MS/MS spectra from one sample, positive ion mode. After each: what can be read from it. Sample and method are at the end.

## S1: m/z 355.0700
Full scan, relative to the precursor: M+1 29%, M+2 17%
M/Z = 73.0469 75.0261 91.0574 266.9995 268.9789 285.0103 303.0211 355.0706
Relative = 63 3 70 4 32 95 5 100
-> Reads as siloxane background ion. Confidence 0.95. Retention 2.8 min. Energy setting: 35.

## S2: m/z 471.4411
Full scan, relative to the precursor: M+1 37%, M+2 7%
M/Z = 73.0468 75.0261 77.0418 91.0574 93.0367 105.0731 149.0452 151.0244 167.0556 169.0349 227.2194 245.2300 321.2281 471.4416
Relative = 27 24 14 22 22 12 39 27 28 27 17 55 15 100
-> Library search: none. Formula: undetermined. Retention 2.8 min. Energy setting: 35.

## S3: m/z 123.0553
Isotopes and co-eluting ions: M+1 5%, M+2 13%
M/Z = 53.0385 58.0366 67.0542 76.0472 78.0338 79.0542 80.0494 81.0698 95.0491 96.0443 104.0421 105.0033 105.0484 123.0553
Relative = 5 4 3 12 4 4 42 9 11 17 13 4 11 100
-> [M+H]+ of C6H6N2O, probably Nicotinamide, NC(=O)c1cccnc1. Likely class: Pyridines and derivatives. Confidence 0.84. Retention 2.8 min. Energy setting: 35.
Possible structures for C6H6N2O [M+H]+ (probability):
- Nicotinamide, NC(=O)c1cccnc1, p=84%
- 5-ethenyl-1H-pyrimidin-2-one, C=Cc1cnc(=O)[nH]c1, p=3%
- 2,4-diazabicyclo[4.2.0]octa-1(6),4-dien-3-one, O=c1ncc2c([nH]1)CC2, p=3%
- not listed, p=10%

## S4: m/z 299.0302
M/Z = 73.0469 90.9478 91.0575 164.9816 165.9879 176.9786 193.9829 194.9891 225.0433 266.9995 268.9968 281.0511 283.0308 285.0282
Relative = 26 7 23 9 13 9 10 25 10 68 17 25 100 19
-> Reads as siloxane background ion. Confidence 0.95. The spectrum may be mixed. Retention 2.8 min. Energy setting: 35.

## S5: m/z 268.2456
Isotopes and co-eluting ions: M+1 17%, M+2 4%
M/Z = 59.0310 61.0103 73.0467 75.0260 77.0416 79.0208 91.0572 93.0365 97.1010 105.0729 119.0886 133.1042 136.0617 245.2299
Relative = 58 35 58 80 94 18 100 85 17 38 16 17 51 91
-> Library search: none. Formula: undetermined. Retention 2.8 min. Energy setting: 35.

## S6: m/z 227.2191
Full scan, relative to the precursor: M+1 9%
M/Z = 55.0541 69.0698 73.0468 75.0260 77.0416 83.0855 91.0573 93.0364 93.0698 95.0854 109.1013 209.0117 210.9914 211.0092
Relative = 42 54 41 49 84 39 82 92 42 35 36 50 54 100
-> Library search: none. Formula: undetermined. Retention 2.8 min. Energy setting: 35.

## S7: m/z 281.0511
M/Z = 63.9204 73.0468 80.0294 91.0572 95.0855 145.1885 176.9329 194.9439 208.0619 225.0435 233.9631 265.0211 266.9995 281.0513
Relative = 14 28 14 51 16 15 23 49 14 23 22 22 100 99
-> Reads as siloxane background ion. This scan alone may not settle the call. Confidence 0.93. Retention 2.8 min. Energy setting: 35.

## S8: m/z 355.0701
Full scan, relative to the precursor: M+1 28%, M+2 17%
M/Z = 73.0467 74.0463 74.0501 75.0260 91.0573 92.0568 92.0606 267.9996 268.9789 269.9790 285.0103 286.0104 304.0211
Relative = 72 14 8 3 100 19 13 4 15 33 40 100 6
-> Reads as siloxane background ion. This scan alone may not settle the call. Confidence 0.93. Retention 2.8 min. Energy setting: 35.

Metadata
Organism: Homo sapiens
MS platform: Thermo Orbitrap Fusion Lumos Tribrid
Clinical group: leukemia
Material: pre-infusion CD19 CAR-T cells
Method: reversed-phase positive mode
Sample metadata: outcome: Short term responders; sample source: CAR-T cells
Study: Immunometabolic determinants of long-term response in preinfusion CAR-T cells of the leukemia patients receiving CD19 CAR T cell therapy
